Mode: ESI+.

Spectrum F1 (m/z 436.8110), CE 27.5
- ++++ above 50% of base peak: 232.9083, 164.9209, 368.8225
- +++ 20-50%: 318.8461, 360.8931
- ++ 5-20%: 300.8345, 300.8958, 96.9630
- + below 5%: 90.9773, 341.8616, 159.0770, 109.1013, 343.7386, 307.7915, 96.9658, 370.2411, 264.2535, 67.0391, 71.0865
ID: Reads as inorganic or metal-containing ion. The spectrum may be mixed. RT 33.0 min.

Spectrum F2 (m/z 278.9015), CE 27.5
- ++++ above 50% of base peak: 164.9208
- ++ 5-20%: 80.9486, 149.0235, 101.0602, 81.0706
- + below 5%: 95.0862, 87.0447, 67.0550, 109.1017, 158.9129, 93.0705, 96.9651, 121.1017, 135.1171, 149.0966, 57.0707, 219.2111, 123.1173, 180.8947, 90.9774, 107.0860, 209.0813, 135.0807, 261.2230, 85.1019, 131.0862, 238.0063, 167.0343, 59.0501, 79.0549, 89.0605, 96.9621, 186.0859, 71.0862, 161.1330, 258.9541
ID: No formula scored well. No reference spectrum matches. The spectrum may be mixed. RT 33.1 min.

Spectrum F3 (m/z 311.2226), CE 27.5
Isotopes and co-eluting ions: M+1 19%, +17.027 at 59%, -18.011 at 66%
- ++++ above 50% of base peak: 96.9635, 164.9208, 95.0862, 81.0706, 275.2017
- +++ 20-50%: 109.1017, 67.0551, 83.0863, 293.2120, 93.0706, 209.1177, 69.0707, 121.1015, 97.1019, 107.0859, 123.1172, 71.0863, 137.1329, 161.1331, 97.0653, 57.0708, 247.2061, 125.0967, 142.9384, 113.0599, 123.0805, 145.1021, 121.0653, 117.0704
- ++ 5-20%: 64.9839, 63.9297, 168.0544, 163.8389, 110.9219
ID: Ion formula C18H31O4+; adduct and structure open. RT 33.2 min.
Fragment ions: m/z 57.0708 C4H9+; m/z 67.0551 C5H7+; m/z 69.0707 C5H9+; m/z 71.0863 C5H11+; m/z 81.0706 C6H9+; m/z 83.0863 C6H11+; m/z 93.0706 C7H9+; m/z 95.0862 C7H11+; m/z 97.0653 C6H9O+; m/z 97.1019 C7H13+; m/z 107.0859 C8H11+; m/z 109.1017 C8H13+; m/z 113.0599 C6H9O2+; m/z 117.0704 C9H9+; m/z 121.0653 C8H9O+; m/z 121.1015 C9H13+; m/z 123.0805 C8H11O+; m/z 123.1172 C9H15+; m/z 125.0967 C8H13O+; m/z 137.1329 C10H17+; m/z 145.1021 C11H13+; m/z 161.1331 C12H17+; m/z 209.1177 C12H17O3+; m/z 247.2061 C17H27O+; m/z 275.2017 C18H27O2+; m/z 293.2120 C18H29O3+

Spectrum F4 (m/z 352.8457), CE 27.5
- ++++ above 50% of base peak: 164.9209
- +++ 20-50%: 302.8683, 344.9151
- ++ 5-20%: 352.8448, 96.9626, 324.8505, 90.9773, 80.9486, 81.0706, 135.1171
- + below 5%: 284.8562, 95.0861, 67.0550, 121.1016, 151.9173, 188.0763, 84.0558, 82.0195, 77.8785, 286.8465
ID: Reads as inorganic or metal-containing ion. The spectrum may be mixed. RT 33.0 min.

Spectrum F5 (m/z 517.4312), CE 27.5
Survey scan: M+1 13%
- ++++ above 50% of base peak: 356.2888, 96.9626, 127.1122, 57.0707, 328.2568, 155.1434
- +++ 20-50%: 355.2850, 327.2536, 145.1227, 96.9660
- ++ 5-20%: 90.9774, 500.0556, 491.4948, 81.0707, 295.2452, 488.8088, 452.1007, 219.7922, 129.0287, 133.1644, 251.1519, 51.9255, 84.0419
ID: Ion formula C29H58NO6+; adduct and structure open. What was isolated is the M+1 isotope of that ion. RT 33.4 min.

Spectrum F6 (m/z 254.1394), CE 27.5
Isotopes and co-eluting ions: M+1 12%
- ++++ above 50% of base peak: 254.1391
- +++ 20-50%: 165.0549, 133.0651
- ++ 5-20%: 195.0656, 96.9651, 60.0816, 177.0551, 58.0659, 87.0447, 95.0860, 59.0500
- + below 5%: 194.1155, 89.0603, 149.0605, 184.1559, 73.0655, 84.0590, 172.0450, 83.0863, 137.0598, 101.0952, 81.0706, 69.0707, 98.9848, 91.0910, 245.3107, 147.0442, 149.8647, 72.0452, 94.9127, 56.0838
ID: Ion formula probably C13H20NO4+. The call may need more than this one scan. RT 33.0 min.
Fragment ions: m/z 58.0659 C3H8N+; m/z 59.0500 C3H7O+; m/z 60.0816 C3H10N+; m/z 69.0707 C5H9+; m/z 72.0452 C3H6NO+; m/z 73.0655 C4H9O+; m/z 81.0706 C6H9+; m/z 83.0863 C6H11+; m/z 87.0447 C4H7O2+; m/z 89.0603 C4H9O2+; m/z 95.0860 C7H11+; m/z 133.0651 C9H9O+; m/z 137.0598 C8H9O2+; m/z 149.0605 C9H9O2+; m/z 165.0549 C9H9O3+; m/z 177.0551 C10H9O3+; m/z 195.0656 C10H11O4+; m/z 254.1391 C13H20NO4+ (precursor)

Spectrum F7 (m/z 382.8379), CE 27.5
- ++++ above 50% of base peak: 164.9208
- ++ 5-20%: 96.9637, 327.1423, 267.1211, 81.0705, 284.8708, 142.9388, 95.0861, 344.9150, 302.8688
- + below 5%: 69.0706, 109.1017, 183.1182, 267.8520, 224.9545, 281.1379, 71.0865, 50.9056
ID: Reads as inorganic or metal-containing ion. The spectrum may be mixed. RT 33.1 min.

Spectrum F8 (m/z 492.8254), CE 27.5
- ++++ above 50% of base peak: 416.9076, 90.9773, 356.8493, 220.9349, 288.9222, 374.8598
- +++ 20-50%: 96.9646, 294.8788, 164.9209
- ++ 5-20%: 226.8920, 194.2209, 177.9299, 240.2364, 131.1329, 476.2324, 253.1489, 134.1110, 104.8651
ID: Reads as inorganic or metal-containing ion. RT 33.2 min.

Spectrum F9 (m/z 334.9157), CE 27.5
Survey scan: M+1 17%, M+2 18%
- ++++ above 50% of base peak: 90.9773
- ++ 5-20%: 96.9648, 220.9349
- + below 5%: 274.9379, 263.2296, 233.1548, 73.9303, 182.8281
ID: Reads as inorganic or metal-containing ion. RT 33.3 min.

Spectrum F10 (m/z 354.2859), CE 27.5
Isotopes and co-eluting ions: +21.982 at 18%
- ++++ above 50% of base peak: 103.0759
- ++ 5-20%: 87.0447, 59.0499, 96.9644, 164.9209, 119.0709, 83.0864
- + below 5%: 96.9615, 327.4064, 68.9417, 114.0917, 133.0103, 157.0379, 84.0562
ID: Likely formula C17H36O6 ([M+NH4]+, ion C17H40NO6+). RT 33.3 min.
Fragment ions: m/z 59.0499 C3H7O+; m/z 83.0864 C6H11+; m/z 87.0447 C4H7O2+; m/z 103.0759 C5H11O2+; m/z 119.0709 C5H11O3+
Candidates for C17H36O6 [M+NH4]+, with the chance of each: CCCCOCCOCCOCOCCOCCOCCCC (0.42); not listed (0.58)

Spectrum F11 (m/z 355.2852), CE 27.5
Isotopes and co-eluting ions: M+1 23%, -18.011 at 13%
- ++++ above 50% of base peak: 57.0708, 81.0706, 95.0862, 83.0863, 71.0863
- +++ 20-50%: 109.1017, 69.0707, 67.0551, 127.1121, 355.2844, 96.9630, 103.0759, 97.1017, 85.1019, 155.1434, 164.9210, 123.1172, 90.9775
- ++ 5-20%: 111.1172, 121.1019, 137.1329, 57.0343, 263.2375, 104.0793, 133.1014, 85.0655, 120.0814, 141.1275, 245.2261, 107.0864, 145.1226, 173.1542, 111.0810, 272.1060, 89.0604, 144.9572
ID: Fragments with one fitting formula: 173.1542 C10H21O2+, 155.1434 C10H19O+, 145.1226 C8H17O2+, 141.1275 C9H17O+, 137.1329 C10H17+, 133.1014 C10H13+, 127.1121 C8H15O+, 123.1172 C9H15+, 121.1019 C9H13+, 120.0814 C8H10N+, 111.1172 C8H15+, 111.0810 C7H11O+, 109.1017 C8H13+, 107.0864 C8H11+, 103.0759 C5H11O2+, 97.1017 C7H13+, 95.0862 C7H11+, 89.0604 C4H9O2+, 85.1019 C6H13+, 85.0655 C5H9O+, 83.0863 C6H11+, 81.0706 C6H9+, 71.0863 C5H11+. No formula scored well. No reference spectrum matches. RT 33.4 min.

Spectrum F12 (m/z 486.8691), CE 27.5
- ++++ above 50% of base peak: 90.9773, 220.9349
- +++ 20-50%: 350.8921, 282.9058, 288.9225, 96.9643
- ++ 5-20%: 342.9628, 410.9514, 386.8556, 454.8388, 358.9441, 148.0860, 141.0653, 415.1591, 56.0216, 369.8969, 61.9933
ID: Reads as inorganic or metal-containing ion. RT 33.4 min.

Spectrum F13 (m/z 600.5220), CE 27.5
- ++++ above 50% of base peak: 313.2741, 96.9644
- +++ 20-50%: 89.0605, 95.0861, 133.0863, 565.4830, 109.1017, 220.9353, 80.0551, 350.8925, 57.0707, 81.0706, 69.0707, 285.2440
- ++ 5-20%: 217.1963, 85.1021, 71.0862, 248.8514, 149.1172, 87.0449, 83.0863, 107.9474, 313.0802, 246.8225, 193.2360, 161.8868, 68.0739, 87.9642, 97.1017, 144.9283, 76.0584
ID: Ion formula probably C35H70NO6+. The spectrum may be mixed. RT 33.2 min.
Fragment ions: m/z 57.0707 C4H9+; m/z 69.0707 C5H9+; m/z 71.0862 C5H11+; m/z 81.0706 C6H9+; m/z 83.0863 C6H11+; m/z 85.1021 C6H13+; m/z 87.0449 C4H7O2+; m/z 95.0861 C7H11+; m/z 97.1017 C7H13+; m/z 109.1017 C8H13+; m/z 149.1172 C7H17O3+; m/z 217.1963 C16H25+; m/z 285.2440 C17H33O3+; m/z 313.2741 C19H37O3+; m/z 565.4830 C35H65O5+

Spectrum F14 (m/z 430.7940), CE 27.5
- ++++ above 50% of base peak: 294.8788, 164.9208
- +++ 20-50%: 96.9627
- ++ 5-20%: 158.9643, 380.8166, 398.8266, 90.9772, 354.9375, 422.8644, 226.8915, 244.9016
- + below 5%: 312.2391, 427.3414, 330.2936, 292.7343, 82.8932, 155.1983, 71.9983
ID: Reads as inorganic or metal-containing ion. The spectrum may be mixed. RT 33.3 min.

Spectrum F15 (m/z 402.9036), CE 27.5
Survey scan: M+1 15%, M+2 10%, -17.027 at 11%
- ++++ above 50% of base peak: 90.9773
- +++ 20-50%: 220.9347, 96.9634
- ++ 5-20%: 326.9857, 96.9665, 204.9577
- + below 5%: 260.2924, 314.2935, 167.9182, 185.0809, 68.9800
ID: Reads as inorganic or metal-containing ion. RT 33.3 min.

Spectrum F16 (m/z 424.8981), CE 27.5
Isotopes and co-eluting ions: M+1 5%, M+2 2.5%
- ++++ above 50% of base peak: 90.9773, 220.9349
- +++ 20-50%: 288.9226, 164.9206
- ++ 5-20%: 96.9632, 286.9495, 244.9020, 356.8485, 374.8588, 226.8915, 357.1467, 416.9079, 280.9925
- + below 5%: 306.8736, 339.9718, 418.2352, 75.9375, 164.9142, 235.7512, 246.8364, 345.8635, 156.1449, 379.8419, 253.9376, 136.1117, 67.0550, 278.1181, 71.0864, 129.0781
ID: Reads as inorganic or metal-containing ion. RT 33.1 min.

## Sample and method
Organism: Homo sapiens
MS platform: Thermo Q Exactive Orbitrap
Preparation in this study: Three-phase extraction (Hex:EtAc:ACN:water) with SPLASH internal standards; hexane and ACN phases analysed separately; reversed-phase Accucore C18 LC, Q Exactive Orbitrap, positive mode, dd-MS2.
Run details: extract: acetonitrile phase (polar lipids); material: adipose tissue; clinical group: healthy; extraction phase: ACN; chromatography: Reversed phase; Thermo Accucore C18 (150 x 2.1mm,2.6um)
Dataset: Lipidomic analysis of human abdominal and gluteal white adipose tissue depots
